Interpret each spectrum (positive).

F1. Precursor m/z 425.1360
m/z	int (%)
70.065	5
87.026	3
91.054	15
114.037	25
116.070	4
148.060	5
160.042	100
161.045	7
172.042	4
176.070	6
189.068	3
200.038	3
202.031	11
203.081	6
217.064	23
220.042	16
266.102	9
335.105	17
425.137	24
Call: Tentatively Furbucillin, CC(C)CC(OC(=O)c1ccco1)C(=O)NC1C(=O)N2C1SC(C)(C)C2C(=O)O or a related isomer (C19H24N2O7S, [M+H]+). This scan alone may not settle the call. Estimated probability 0.64. tR 6.5 min.
Peak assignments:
70.065 = C4H8N+
91.054 = C7H7+
114.037 = C5H8NS+
116.070 = C5H10NO2+
148.060 = C5H10NO4+
160.042 = C6H10NO2S+
176.070 = C10H10NO2+
202.031 = C11H8NOS+
203.081 = C11H11N2O2+
220.042 = C11H10NO2S+
266.102 = C13H16NO5+
335.105 = C16H19N2O4S+ loss of C3H6O3
425.137 = C19H25N2O7S+ (precursor)
Possible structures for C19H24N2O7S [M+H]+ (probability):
Furbucillin, CC(C)CC(OC(=O)c1ccco1)C(=O)NC1C(=O)N2C1SC(C)(C)C2C(=O)O, p=64%
other, p=36%

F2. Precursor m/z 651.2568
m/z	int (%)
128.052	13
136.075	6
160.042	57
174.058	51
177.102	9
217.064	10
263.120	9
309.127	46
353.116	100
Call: Fragments with one fitting formula: 136.075 C8H10NO+. Tentative formulas, best first: C31H43N2O11S+ 0.09. tR 5.0 min.

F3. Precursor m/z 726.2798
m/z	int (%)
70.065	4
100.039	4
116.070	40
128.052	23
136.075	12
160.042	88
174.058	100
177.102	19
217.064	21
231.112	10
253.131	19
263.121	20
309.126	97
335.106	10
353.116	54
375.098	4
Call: Fragments with one fitting formula: 116.070 C5H10NO2+. Tentative formulas, best first: C38H45N3NaO8S+ 0.23. tR 5.2 min.

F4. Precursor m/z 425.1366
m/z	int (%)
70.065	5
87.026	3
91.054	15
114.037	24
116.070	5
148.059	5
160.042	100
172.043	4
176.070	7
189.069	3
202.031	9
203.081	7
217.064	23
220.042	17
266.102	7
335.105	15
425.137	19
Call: Tentatively Furbucillin, CC(C)CC(OC(=O)c1ccco1)C(=O)NC1C(=O)N2C1SC(C)(C)C2C(=O)O or a related isomer (C19H24N2O7S, [M+H]+). This scan alone may not settle the call. Estimated probability 0.64. tR 5.8 min.
Peak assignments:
70.065 = C4H8N+
91.054 = C7H7+
114.037 = C5H8NS+
116.070 = C5H10NO2+
148.059 = C5H10NO4+
160.042 = C6H10NO2S+
176.070 = C10H10NO2+
202.031 = C11H8NOS+
203.081 = C11H11N2O2+
220.042 = C11H10NO2S+
266.102 = C13H16NO5+
335.105 = C16H19N2O4S+ loss of C3H6O3
425.137 = C19H25N2O7S+ (precursor)
Possible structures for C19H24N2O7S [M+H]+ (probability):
Furbucillin, CC(C)CC(OC(=O)c1ccco1)C(=O)NC1C(=O)N2C1SC(C)(C)C2C(=O)O, p=64%
other, p=36%

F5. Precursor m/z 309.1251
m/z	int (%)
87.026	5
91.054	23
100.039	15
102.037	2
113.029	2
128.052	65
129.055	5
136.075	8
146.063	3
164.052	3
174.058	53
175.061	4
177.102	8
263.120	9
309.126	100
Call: Likely benzylpenilloic acid, CC1(C)SC(CNC(=O)Cc2ccccc2)NC1C(=O)O (C15H20N2O3S, [M+H]+). Class: Carboxylic acids and derivatives. Estimated probability 0.79. tR 5.0 min.
Peak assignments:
87.026 = C4H7S+
91.054 = C7H7+ benzyl/tropylium
100.039 = C4H6NO2+
128.052 = C6H10NS+
136.075 = C8H10NO+ (piece *NC(=O)Cc1ccccc1)
146.063 = C6H12NOS+
164.052 = C9H10NS+
174.058 = C7H12NO2S+ (piece *CC1NC(C(=O)O)C(C)(C)S1)
177.102 = C10H13N2O+
263.120 = C14H19N2OS+ loss of CH2O2
309.126 = C15H21N2O3S+ (precursor)
Possible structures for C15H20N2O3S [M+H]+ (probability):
benzylpenilloic acid, CC1(C)SC(CNC(=O)Cc2ccccc2)NC1C(=O)O, p=79%
other, p=21%

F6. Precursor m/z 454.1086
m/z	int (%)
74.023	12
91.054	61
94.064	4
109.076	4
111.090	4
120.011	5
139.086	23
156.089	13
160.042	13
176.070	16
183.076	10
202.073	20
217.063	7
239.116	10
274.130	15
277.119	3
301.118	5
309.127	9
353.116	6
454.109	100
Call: Tentative formulas, best first: C19H24N3O6S2+ 0.76. If right, neutral C19H23N3O6S2, [M+H]+. If C19H24N3O6S2+: assigned ions: 353.116 C16H21N2O5S+, 301.118 C16H17N2O4+, 239.116 C15H15N2O+, 183.076 C8H11N2O3+, 176.070 C10H10NO2+, 160.042 C6H10NO2S+, 139.086 C7H11N2O+, 120.011 C3H6NO2S+, 109.076 C6H9N2+, 94.064 C6H8N+, 91.054 C7H7+, 74.023 C2H4NO2+. tR 5.7 min.

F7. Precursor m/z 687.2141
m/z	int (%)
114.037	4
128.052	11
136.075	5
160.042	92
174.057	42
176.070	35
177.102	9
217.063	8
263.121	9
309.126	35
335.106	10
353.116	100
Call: Tentatively CC1(C)SC(C(NC(=O)Cc2ccccc2)C(=O)N2C(C(NC(=O)Cc3ccccc3)C(=O)O)SC(C)(C)C2C(=O)O)NC1C(=O)O or a related isomer (C32H38N4O9S2, [M+H]+). Estimated probability 0.51. tR 5.1 min.
Peak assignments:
114.037 = C5H8NS+
128.052 = C6H10NS+
136.075 = C8H10NO+
160.042 = C6H10NO2S+
174.057 = C7H12NO2S+
176.070 = C10H10NO2+
177.102 = C10H13N2O+
263.121 = C14H19N2OS+
Possible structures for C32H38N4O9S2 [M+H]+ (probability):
CC1(C)SC(C(NC(=O)Cc2ccccc2)C(=O)N2C(C(NC(=O)Cc3ccccc3)C(=O)O)SC(C)(C)C2C(=O)O)NC1C(=O)O, p=41%
other, p=59%

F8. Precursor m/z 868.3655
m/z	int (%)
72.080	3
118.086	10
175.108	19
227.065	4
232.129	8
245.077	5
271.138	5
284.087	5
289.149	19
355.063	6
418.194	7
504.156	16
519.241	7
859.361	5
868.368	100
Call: Fragments with one fitting formula: 118.086 C5H12NO2+, 72.080 C4H10N+. tR 5.6 min.

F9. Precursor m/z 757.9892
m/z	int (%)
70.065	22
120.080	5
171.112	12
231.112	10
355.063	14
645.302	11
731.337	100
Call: Fragments with one fitting formula: 171.112 C8H15N2O2+, 120.080 C8H10N+, 70.065 C4H8N+. tR 5.8 min.

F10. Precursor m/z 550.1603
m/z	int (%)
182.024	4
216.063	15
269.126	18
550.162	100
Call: C26H29N3NaO7S+; most likely C26H29N3O7S as [M+Na]+. No structure assigned. Another ion of the same compound would help confirm this. Estimated probability 0.88. tR 6.9 min.
Peak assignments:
182.024 = C6H9NNaO2S+
216.063 = C10H11NNaO3+
269.126 = C14H18N2NaO2+
550.162 = C26H29N3NaO7S+ (precursor)

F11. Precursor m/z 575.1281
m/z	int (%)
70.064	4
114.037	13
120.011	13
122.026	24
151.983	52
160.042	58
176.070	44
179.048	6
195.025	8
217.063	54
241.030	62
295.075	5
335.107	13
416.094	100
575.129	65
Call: [M+H]+ of C22H30N4O8S3; probably CC1(C)SC(C(NC(=O)Cc2ccccc2)C(=O)NC(CSSCC(N)C(=O)O)C(=O)O)NC1C(=O)O or a near isomer. Class: Carboxylic acids and derivatives. Estimated probability 0.78. tR 4.4 min.
Peak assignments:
114.037 = C5H8NS+
120.011 = C3H6NO2S+
122.026 = C3H8NO2S+
160.042 = C6H10NO2S+
176.070 = C10H10NO2+
575.129 = C22H31N4O8S3+ (precursor)
Possible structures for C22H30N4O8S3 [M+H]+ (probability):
CC1(C)SC(C(NC(=O)Cc2ccccc2)C(=O)NC(CSSCC(N)C(=O)O)C(=O)O)NC1C(=O)O, p=78%
other, p=22%

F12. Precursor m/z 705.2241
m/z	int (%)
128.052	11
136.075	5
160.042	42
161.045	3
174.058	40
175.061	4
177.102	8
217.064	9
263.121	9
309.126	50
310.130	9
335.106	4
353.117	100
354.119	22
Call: Tentative composition C32H41N4O10S2+. Class: Carboxylic acids and derivatives. Estimated probability 0.81. tR 4.9 min.
Peak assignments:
128.052 = C6H10NS+
136.075 = C8H10NO+
160.042 = C6H10NO2S+
174.058 = C7H12NO2S+
177.102 = C10H13N2O+

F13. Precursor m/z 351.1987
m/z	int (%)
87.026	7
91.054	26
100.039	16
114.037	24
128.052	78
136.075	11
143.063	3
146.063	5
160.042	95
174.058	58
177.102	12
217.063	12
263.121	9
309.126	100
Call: Fragments with one fitting formula: 136.075 C8H10NO+, 100.039 C4H6NO2+, 91.054 C7H7+. tR 5.5 min.

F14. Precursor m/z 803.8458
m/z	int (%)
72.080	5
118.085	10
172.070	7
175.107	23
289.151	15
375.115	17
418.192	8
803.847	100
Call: Fragments with one fitting formula: 118.085 C5H12NO2+, 72.080 C4H10N+. tR 5.7 min.

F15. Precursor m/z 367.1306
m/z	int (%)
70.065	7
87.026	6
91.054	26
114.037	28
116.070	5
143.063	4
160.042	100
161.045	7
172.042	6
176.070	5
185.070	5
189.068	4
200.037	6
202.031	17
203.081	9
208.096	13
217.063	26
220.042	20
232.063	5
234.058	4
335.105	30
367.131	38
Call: Likely COC(=O)C(NC(=O)Cc1ccccc1)C1NC(C(=O)O)C(C)(C)S1 (C17H22N2O5S, [M+H]+). Class: Carboxylic acids and derivatives. Estimated probability 0.70. tR 6.6 min.
Peak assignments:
70.065 = C4H8N+
87.026 = C4H7S+
91.054 = C7H7+ benzyl/tropylium
114.037 = C5H8NS+
116.070 = C5H10NO2+
160.042 = C6H10NO2S+ (piece *C1NC(C(=O)O)C(C)(C)S1)
172.042 = C7H10NO2S+
176.070 = C10H10NO2+
185.070 = C11H9N2O+
200.037 = C8H10NO3S+
202.031 = C11H8NOS+
203.081 = C11H11N2O2+
208.096 = C11H14NO3+ (piece *C(NC(=O)Cc1ccccc1)C(=O)OC)
220.042 = C11H10NO2S+
232.063 = C9H14NO4S+ (piece *C(C(=O)OC)C1NC(C(=O)O)C(C)(C)S1)
335.105 = C16H19N2O4S+ loss of CH4O
367.131 = C17H23N2O5S+ (precursor)
Possible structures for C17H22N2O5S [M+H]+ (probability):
COC(=O)C(NC(=O)Cc1ccccc1)C1NC(C(=O)O)C(C)(C)S1, p=70%
other, p=30%

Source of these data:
Organism: Mus musculus
Acquired on: impact II
Preparation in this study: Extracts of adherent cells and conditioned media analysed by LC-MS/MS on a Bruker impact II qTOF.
This injection: material: conditioned medium; time: 24 h post exposure; treatment: exposed to B. thailandensis; strain: LA-4
Title: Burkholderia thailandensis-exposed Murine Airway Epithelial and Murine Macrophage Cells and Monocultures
